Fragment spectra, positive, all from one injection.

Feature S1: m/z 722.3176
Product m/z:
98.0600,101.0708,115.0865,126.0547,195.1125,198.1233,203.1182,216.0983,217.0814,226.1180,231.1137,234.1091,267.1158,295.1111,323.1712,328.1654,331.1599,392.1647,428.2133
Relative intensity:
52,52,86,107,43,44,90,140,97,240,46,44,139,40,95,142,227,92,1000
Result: Tentative composition C32H48N7O10S+. Estimated probability 0.67. tR 91 s.
Annotated peaks: 98.0600: C5H8NO+; 101.0708: C4H9N2O+; 115.0865: C5H11N2O+; 126.0547: C6H8NO2+; 195.1125: C10H15N2O2+; 198.1233: C9H16N3O2+; 203.1182: C12H15N2O+; 217.0814: C8H13N2O5+; 226.1180: C10H16N3O3+; 231.1137: C13H15N2O2+; 428.2133: C18H30N5O7+
Possible structures for C32H47N7O10S [M+H]+ (probability): CS(=O)CCC(N)C(=O)NC(Cc1ccccc1)C(=O)N1CCCC1C(=O)N1CCCC1C(=O)NC(CCC(N)=O)C(=O)NC(CO)C(=O)O (in silico) (0.10); something else (0.90)

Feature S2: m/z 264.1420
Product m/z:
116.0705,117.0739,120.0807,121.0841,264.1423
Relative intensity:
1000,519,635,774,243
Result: Fragments with one fitting formula: 120.0807 C8H10N+. tR 92 s.

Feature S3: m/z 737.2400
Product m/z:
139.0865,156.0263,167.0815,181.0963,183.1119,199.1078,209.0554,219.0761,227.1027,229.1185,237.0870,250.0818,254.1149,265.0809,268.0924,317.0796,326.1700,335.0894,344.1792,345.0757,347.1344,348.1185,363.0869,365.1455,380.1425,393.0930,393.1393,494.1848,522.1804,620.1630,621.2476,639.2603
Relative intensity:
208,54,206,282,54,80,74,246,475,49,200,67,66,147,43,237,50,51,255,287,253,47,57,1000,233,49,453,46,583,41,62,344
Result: Neutral losses: H3PO4 to 639.2603. Fragments with one fitting formula: 167.0815 C8H11N2O2+, 139.0865 C7H11N2O+. Formula candidates: C33H41N2O17+ (92% of fragment height). tR 92 s.

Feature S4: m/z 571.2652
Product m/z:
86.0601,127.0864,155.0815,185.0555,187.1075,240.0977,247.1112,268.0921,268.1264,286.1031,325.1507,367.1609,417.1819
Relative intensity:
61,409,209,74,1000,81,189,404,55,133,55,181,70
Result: Fragments with one fitting formula: 155.0815 C7H11N2O2+, 127.0864 C6H11N2O+, 86.0601 C4H8NO+. tR 92 s.

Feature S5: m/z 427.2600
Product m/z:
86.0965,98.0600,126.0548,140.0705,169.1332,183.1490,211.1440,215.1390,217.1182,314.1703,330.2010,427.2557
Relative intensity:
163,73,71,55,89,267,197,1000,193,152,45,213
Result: Fragments with one fitting formula: 140.0705 C7H10NO2+, 126.0548 C6H8NO2+, 98.0600 C5H8NO+, 86.0965 C5H12N+. Formula candidates: C25H35N2O4+ (83% of fragment height). tR 94 s.

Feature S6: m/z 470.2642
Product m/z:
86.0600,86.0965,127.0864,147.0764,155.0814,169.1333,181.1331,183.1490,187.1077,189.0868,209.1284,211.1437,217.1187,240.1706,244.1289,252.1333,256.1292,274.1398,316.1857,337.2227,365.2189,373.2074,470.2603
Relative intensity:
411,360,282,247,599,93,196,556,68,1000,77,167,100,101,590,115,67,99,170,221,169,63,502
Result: C21H36N5O7+; most likely C21H35N5O7 as [M+H]+. No structure assigned. Estimated probability 0.80. tR 94 s.
Annotated peaks: 86.0600: C4H8NO+; 86.0965: C5H12N+; 127.0864: C6H11N2O+; 147.0764: C5H11N2O3+; 155.0814: C7H11N2O2+; 169.1333: C9H17N2O+; 181.1331: C10H17N2O+; 183.1490: C10H19N2O+; 187.1077: C8H15N2O3+; 189.0868: C7H13N2O4+; 209.1284: C11H17N2O2+; 211.1437: C11H19N2O2+; 217.1187: C9H17N2O4+; 240.1706: C12H22N3O2+; 244.1289: C10H18N3O4+; 252.1333: C12H18N3O3+; 256.1292: C11H18N3O4+; 274.1398: C11H20N3O5+; 316.1857: C14H26N3O5+; 365.2189: C18H29N4O4+; 373.2074: C16H29N4O6+ loss of C5H7NO; 470.2603: C21H36N5O7+ (precursor)
Possible structures for C21H35N5O7 [M+H]+ (probability): CCC(C)C(NC(=O)C1CCCN1C(=O)CNC(=O)C1CCCN1)C(=O)NC(CO)C(=O)O (in silico) (0.08); CCC(C)C(NC(=O)C1CCCN1C(=O)C1CCCN1C(=O)CN)C(=O)NC(CO)C(=O)O (in silico) (0.03); something else (0.89)

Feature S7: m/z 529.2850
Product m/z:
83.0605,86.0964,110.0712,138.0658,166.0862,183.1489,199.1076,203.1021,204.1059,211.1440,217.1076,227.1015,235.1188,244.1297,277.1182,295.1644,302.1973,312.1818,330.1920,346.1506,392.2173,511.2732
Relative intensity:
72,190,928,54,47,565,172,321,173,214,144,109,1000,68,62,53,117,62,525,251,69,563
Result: Neutral losses: H2O to 511.2732. Fragments with one fitting formula: 138.0658 C6H8N3O+, 86.0964 C5H12N+, 83.0605 C4H7N2+. Formula candidates: C24H41N4O9+ (96% of fragment height). tR 94 s.

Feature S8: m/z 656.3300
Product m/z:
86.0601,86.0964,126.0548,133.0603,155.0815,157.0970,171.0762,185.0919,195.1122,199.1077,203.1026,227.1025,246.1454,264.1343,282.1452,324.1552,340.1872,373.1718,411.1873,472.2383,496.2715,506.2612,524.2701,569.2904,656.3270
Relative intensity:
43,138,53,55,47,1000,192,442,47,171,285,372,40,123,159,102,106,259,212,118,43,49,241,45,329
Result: Fragments with one fitting formula: 171.0762 C7H11N2O3+, 157.0970 C7H13N2O2+, 126.0548 C6H8NO2+, 86.0964 C5H12N+. tR 95 s.

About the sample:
Species: Pseudomonas
Instrument: Q Exactive
Project: Fractions Pseudomonas
MassIVE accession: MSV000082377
